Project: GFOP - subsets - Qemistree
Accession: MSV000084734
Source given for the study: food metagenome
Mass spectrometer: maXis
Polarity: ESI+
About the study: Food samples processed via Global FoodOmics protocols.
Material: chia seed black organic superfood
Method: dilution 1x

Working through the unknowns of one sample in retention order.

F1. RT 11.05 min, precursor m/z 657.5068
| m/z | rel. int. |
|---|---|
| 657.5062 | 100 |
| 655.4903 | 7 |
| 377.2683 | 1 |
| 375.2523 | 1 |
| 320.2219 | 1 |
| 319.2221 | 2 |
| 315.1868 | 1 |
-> The ion is C39H70NaO6+.

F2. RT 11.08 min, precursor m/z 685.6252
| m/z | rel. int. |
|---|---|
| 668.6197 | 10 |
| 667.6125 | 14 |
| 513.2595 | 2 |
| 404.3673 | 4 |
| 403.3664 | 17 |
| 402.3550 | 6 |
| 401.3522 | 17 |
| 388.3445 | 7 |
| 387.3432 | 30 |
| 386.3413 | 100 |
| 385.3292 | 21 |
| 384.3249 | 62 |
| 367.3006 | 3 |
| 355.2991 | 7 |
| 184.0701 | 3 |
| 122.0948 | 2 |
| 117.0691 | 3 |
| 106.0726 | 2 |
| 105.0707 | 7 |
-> Best ion formula, uncertain: C44H81N2O3+. (p = 0.59).
Assigned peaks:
  667.6125 = C44H79N2O2+ (loss of H2O)
  403.3664 = C26H47N2O+
  401.3522 = C26H45N2O+
  386.3413 = C26H44NO+
  384.3249 = C26H42NO+
  355.2991 = C25H39O+
Structure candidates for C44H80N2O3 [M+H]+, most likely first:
  26% CCCCCCCCCCCCCCCCCC(=O)NCc1cccc(CNC(=O)CCCCCCCCCCC(O)CCCCCC)c1
  74% not listed

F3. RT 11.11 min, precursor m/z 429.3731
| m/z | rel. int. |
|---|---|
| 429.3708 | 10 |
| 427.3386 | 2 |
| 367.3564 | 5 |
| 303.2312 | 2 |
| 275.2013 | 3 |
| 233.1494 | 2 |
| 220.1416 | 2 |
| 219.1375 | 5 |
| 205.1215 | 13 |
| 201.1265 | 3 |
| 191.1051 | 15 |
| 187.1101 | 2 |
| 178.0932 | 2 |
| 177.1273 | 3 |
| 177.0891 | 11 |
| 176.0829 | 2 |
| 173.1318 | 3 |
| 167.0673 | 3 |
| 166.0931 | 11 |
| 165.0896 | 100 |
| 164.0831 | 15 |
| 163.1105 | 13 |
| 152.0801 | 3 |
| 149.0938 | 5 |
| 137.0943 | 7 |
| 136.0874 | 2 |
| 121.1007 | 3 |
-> Likely formula C29H48O2 ([M+H]+, ion C29H49O2+). Likely class: Prenol lipids. (p = 0.73).
Assigned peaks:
  429.3708 = precursor
  219.1375 = C14H19O2+
  205.1215 = C13H17O2+
  191.1051 = C12H15O2+
  177.0891 = C11H13O2+
  165.0896 = C10H13O2+
  164.0831 = C10H12O2+•
  163.1105 = C11H15O+
  137.0943 = C9H13O+
Structure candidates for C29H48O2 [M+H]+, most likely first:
  30% C=C(C)CCCC(C)CCCC(C)CCCC1(C)CCc2c(C)c(O)c(C)c(C)c2O1
  3% C=C(C)C(CCC(C)CCCC(C)C)CCC1(C)CCc2c(C)c(O)c(C)c(C)c2O1
  67% not listed

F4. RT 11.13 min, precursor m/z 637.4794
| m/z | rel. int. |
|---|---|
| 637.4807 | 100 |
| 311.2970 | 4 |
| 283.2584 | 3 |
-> Best ion formula, uncertain: C39H66NaO5+. A better scan would help confirm this.

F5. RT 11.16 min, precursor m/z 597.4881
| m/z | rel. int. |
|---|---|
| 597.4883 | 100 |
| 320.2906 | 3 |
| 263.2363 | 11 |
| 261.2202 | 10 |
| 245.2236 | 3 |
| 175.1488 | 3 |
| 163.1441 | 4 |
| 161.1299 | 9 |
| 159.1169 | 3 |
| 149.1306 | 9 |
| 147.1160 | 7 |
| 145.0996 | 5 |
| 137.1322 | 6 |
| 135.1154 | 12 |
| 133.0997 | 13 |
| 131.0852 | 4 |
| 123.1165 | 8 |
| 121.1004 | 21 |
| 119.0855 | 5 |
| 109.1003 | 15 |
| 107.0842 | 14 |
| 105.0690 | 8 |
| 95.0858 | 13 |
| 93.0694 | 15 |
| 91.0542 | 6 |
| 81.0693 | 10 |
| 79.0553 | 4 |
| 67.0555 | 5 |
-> Best ion formula, uncertain: C39H65O4+.
Assigned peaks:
  597.4883 = precursor
  263.2363 = C18H31O+
  261.2202 = C18H29O+
  245.2236 = C18H29+
  159.1169 = C12H15+
  147.1160 = C11H15+
  145.0996 = C11H13+
  137.1322 = C10H17+
  135.1154 = C10H15+
  133.0997 = C10H13+
  131.0852 = C10H11+
  123.1165 = C9H15+
  121.1004 = C9H13+
  119.0855 = C9H11+
  109.1003 = C8H13+
  107.0842 = C8H11+
  105.0690 = C8H9+
  95.0858 = C7H11+
  93.0694 = C7H9+
  91.0542 = C7H7+
  81.0693 = C6H9+

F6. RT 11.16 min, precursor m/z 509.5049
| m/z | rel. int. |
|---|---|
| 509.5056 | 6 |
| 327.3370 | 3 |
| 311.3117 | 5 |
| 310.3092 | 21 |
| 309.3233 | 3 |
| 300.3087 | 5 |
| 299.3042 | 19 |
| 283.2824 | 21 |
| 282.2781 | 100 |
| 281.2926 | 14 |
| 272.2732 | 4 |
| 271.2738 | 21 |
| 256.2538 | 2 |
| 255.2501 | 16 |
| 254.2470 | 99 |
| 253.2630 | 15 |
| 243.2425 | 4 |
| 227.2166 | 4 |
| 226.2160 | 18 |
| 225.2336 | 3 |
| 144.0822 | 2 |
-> [M+H]+ of C32H64N2O2; a weak lead is N-[2-(tetradecanoylamino)ethyl]hexadecanamide, CCCCCCCCCCCCCCCC(=O)NCCNC(=O)CCCCCCCCCCCCC or something close to it. Likely class: Fatty Acyls. (p = 0.50).
Assigned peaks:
  509.5056 = precursor
  310.3092 = C20H40NO+ (loss of C12H25NO)
  299.3042 = C18H39N2O+
  282.2781 = C18H36NO+
  281.2926 = C18H37N2+
  271.2738 = C16H35N2O+
  254.2470 = C16H32NO+
  253.2630 = C16H33N2+
  226.2160 = C14H28NO+
Structure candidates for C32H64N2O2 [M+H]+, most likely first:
  50% N-[2-(tetradecanoylamino)ethyl]hexadecanamide, CCCCCCCCCCCCCCCC(=O)NCCNC(=O)CCCCCCCCCCCCC
  50% not listed

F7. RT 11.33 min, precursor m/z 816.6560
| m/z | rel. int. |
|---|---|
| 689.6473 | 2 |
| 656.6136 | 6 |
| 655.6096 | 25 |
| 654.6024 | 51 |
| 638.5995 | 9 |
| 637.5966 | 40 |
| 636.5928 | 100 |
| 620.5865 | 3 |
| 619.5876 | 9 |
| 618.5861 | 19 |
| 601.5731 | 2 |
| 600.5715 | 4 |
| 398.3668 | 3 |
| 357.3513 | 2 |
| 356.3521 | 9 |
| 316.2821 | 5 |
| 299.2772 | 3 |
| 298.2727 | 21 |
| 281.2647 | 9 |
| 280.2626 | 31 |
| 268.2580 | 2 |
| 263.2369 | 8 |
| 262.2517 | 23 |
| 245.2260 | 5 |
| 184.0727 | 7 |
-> A weak lead: HexCer 40:1;O4, C46H89NO10, [M+H]+. (p = 0.67).
Assigned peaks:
  654.6024 = C40H80NO5+ (loss of C6H10O5)
  636.5928 = C40H78NO4+ (loss of C6H12O6)
  356.3521 = C22H46NO2+
  316.2821 = C18H38NO3+
  298.2727 = C18H36NO2+
  280.2626 = C18H34NO+
  263.2369 = C18H31O+
  262.2517 = C18H32N+
  245.2260 = C18H29+

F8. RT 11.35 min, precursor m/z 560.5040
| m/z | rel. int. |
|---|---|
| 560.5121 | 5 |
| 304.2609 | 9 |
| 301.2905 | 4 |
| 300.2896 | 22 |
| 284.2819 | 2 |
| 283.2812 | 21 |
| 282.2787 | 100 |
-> Best ion formula, uncertain: C36H66NO3+. (p = 0.52).
Assigned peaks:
  304.2609 = C20H34NO+
  300.2896 = C18H38NO2+
  282.2787 = C18H36NO+
Structure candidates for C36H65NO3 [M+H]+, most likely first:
  12% CCC=CCC=CCC=CCCCCCCCC(=O)OCCNC(=O)CCCCCCCCCCCCCCC (in silico)
  88% not listed
